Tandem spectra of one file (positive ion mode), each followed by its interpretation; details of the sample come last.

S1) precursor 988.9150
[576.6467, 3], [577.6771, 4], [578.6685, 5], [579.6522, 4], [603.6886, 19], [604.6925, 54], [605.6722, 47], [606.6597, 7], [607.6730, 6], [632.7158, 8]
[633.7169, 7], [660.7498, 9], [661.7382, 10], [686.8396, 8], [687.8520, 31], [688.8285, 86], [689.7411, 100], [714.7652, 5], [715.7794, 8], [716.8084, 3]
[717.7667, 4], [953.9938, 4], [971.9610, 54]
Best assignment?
Best ion formula, uncertain: C63H120NO6+. The selected precursor is its M+2 isotope peak. It comes off at 73.2 min.

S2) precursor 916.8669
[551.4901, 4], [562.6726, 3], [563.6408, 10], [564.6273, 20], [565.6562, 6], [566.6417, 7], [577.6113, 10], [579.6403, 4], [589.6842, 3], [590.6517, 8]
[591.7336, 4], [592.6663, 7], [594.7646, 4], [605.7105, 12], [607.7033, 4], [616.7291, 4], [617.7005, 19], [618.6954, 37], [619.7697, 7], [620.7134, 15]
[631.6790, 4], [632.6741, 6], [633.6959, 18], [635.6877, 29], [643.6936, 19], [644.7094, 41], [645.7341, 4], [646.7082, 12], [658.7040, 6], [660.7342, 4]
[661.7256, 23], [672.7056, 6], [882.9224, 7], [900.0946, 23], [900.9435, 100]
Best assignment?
Best ion formula, uncertain: C59H114NO5+. It comes off at 73.2 min.

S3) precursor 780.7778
[95.0855, 14] = C7H11+, [97.1007, 12] = C7H13+, [109.1008, 13] = C8H13+, [111.1173, 6] = C8H15+, [123.1162, 8] = C9H15+, [137.1330, 9] = C10H17+, [184.0732, 21], [257.2477, 10] = C16H33O2+, [271.2628, 7] = C17H35O2+, [285.2788, 18] = C18H37O2+
[297.2767, 5], [299.2945, 8] = C19H39O2+, [311.2944, 68] = C20H39O2+, [313.3099, 28] = C20H41O2+, [325.3095, 20] = C21H41O2+, [330.2453, 6], [339.3259, 82] = C22H43O2+, [341.3413, 22] = C22H45O2+, [353.3416, 26] = C23H45O2+, [367.3571, 100] = C24H47O2+
[369.3723, 16] = C24H49O2+, [381.3743, 11] = C25H49O2+, [395.3885, 85] = C26H51O2+, [397.4046, 20] = C26H53O2+, [409.4034, 8] = C27H53O2+, [423.4198, 87] = C28H55O2+, [425.4379, 15], [437.4343, 16] = C29H57O2+, [451.4507, 96] = C30H59O2+, [453.4695, 10]
[465.4670, 24] = C31H61O2+, [479.4818, 90] = C32H63O2+, [493.5000, 18] = C33H65O2+, [507.5143, 48] = C34H67O2+, [535.5457, 8] = C36H71O2+, [702.5071, 6]
What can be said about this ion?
Best ion formula, uncertain: C50H102NO4+. It comes off at 73.2 min.

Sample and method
Sample origin: Homo sapiens
Instrument: LTQ Orbitrap Velos
This injection: material: Calu-3 2B4 cells; method: lipidomics, positive mode; time: 12 hours; treatment: mock infection
Study: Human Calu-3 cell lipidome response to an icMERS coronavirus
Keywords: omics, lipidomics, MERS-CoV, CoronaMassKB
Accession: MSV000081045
